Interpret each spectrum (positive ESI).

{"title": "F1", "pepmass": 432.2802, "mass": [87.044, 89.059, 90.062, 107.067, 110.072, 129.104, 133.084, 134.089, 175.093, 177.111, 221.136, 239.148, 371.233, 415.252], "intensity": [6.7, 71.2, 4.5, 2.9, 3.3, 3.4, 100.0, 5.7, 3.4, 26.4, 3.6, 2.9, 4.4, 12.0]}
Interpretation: Mass differences fit NH3 to 415.252. Fragments: 415.252 C18H39O10+, 177.111 C8H17O4+, 133.084 C6H13O3+, 89.059 C4H9O2+. Likely Nonaethylene glycol, OCCOCCOCCOCCOCCOCCOCCOCCOCCO (C18H38O10, [M+NH4]+). Likely class: Organooxygen compounds. It comes off at 208 s.
Structure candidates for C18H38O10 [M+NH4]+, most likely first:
Nonaethylene glycol, OCCOCCOCCOCCOCCOCCOCCOCCOCCO: 0.87
none of these: 0.13

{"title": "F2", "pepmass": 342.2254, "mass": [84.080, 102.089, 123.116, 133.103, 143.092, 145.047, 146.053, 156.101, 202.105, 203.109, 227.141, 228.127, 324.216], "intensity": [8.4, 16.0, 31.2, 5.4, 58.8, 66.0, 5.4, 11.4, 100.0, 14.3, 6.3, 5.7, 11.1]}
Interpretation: Assigned ions: 202.105 C9H16NO4+, 145.047 C6H9O4+, 123.116 C9H15+. Ion formula probably C18H32NO5+. It comes off at 204 s.

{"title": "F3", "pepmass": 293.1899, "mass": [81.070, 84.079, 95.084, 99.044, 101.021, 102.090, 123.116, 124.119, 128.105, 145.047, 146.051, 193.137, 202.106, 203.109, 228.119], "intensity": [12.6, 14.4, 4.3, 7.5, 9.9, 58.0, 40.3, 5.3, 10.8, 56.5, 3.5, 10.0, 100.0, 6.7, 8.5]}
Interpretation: Fragments with one fitting formula: 123.116 C9H15+, 84.079 C5H10N+, 81.070 C6H9+. No confident formula. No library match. It comes off at 190 s.

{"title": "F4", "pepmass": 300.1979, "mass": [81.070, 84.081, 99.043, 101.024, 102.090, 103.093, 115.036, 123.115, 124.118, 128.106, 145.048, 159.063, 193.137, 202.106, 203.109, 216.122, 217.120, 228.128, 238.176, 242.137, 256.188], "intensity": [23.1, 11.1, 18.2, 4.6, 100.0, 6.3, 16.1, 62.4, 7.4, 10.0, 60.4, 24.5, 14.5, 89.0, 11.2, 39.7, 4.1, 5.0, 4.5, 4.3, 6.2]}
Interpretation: Likely magnesium adduct ion: MgC12H31NO4Na+. It comes off at 211 s.

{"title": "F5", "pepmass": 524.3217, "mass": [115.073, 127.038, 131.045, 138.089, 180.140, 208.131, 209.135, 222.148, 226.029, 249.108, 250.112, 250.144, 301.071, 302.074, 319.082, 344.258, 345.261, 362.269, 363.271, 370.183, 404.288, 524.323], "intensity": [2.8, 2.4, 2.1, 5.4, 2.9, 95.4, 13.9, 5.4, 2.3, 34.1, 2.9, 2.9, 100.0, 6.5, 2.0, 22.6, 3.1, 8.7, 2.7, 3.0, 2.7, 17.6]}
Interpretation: Mass differences fit C6H12O6 to 344.258. Ion formula probably C28H46NO8+. A better scan would help confirm this. It comes off at 197 s.

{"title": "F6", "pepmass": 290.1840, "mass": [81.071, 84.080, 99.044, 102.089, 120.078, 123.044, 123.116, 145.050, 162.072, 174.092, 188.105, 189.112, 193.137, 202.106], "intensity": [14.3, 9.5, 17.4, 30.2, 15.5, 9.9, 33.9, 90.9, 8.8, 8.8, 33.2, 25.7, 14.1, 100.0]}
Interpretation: Formula candidates: C16H24N3O2+ 0.57. Top candidate: [M+H]+ of C16H23N3O2. Assuming C16H24N3O2+: peaks explained: 188.105 C12H14NO+, 123.116 C9H15+, 102.089 C5H12NO+, 99.044 C5H7O2+. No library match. It comes off at 226 s.

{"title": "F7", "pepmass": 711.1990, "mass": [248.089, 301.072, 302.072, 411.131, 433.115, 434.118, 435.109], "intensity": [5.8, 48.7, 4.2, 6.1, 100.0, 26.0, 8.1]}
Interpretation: Formula candidates: C28H39O21+ 0.13. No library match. It comes off at 135 s.

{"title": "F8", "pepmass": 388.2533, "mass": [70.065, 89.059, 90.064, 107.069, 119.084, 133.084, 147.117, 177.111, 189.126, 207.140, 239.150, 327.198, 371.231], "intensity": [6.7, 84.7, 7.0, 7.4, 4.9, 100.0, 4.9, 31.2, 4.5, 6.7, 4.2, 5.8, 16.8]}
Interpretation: Assigned ions: 327.198 C14H31O8+, 177.111 C8H17O4+, 133.084 C6H13O3+, 119.084 C9H11+, 107.069 C4H11O3+, 89.059 C4H9O2+. Likely Octaethylene glycol, OCCOCCOCCOCCOCCOCCOCCOCCO (C16H34O9, [M+NH4]+). Likely class: Organooxygen compounds. It comes off at 198 s.
Structure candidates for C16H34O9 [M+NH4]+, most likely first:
Octaethylene glycol, OCCOCCOCCOCCOCCOCCOCCOCCO: 0.88
none of these: 0.12

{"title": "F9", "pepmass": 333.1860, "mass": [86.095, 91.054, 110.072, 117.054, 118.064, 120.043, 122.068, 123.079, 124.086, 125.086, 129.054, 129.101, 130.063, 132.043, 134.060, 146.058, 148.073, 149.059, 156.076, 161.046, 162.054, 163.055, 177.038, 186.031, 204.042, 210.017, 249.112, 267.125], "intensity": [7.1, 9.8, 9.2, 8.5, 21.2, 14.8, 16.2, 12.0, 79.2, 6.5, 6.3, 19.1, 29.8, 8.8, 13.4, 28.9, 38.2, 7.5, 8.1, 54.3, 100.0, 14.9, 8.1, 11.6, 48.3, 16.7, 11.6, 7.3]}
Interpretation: Fragments with one fitting formula: 86.095 C5H12N+. No confident formula. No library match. It comes off at 214 s.

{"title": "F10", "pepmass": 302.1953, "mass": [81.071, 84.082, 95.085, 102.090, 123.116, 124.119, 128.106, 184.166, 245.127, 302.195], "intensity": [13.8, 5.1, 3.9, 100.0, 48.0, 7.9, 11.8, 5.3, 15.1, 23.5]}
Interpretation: Fragments: 123.116 C9H15+, 102.090 C5H12NO+, 81.071 C6H9+. Tentatively CC1(C)CC(OC(=O)CCC(=O)O)CC(C)(C)N1CCO (C15H27NO5, [M+H]+). It comes off at 49 s.
Structure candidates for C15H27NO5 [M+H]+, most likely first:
CC1(C)CC(OC(=O)CCC(=O)O)CC(C)(C)N1CCO: 0.65
CC1(C)CC(O)CC(C)(C)N1CCOC(=O)CCC(=O)O: 0.05
CCON1C(C)(C)CC(OC(=O)CCC(=O)O)CC1(C)C: 0.04
CC(O)N1C(C)(C)CC(OC(=O)CCC(=O)O)CC1(C)C: 0.03
none of these: 0.23

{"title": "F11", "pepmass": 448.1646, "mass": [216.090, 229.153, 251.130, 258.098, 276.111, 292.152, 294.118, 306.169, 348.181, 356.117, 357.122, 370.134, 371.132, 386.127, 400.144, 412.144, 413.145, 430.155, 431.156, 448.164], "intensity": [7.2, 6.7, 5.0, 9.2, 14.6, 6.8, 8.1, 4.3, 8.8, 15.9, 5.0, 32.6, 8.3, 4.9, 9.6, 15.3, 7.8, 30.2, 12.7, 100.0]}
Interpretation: Mass differences fit H2O to 430.155, 2 H2O to 412.144. No confident formula. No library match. It comes off at 49 s.

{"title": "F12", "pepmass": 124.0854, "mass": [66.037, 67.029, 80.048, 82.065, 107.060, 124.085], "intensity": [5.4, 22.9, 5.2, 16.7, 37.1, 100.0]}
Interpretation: Assigned ions: 107.060 C6H7N2+, 82.065 C5H8N+, 67.029 C3H3N2+. Likely 2-amino-4,6-dimethylpyrimidine, Cc1cc(C)nc(N)n1 (C6H9N3, [M+H]+). It comes off at 176 s.
Structure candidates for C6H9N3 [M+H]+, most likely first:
2-amino-4,6-dimethylpyrimidine, Cc1cc(C)nc(N)n1: 0.74
benzene-1,2,4-triamine, Nc1ccc(N)c(N)c1: 0.04
none of these: 0.22

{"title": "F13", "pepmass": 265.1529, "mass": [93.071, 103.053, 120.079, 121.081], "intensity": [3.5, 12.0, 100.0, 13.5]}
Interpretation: Peaks explained: 120.079 C8H10N+, 103.053 C8H7+. Tentatively Phenylalanylvaline, CC(C)C(NC(=O)C(N)Cc1ccccc1)C(=O)O or a related isomer (C14H20N2O3, [M+H]+). Likely class: Carboxylic acids and derivatives. It comes off at 95 s.
Structure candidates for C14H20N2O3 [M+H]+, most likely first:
Phenylalanylvaline, CC(C)C(NC(=O)C(N)Cc1ccccc1)C(=O)O: 0.67
none of these: 0.33

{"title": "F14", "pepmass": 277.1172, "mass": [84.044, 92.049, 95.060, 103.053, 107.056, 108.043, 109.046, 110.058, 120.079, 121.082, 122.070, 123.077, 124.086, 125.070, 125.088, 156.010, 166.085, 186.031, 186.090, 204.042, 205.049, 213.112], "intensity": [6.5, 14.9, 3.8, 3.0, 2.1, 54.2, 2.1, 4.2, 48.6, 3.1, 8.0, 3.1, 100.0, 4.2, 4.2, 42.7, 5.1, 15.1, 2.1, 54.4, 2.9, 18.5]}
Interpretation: Formula candidates: C14H17N2O4+ 0.76. Top candidate: [M+H]+ of C14H16N2O4. Assuming C14H17N2O4+: fragments: 120.079 C8H10N+, 108.043 C6H6NO+. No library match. It comes off at 201 s.

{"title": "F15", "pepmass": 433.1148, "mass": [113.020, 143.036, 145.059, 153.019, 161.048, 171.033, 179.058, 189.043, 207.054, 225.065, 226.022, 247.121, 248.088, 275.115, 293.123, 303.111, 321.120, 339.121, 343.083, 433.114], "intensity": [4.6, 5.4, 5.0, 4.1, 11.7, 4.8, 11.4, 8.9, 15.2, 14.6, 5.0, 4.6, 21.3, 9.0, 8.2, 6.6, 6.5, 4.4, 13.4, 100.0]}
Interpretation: C17H22N4NaO6S+; most likely C17H22N4O6S as [M+Na]+. No structure assigned. Another ion of the same compound would help confirm this. It comes off at 128 s.

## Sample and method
Mass spectrometer: maXis
Method: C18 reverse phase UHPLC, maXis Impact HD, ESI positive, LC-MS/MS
Run type: blank
Title: GFOP - Food - Italy - Italy plate1
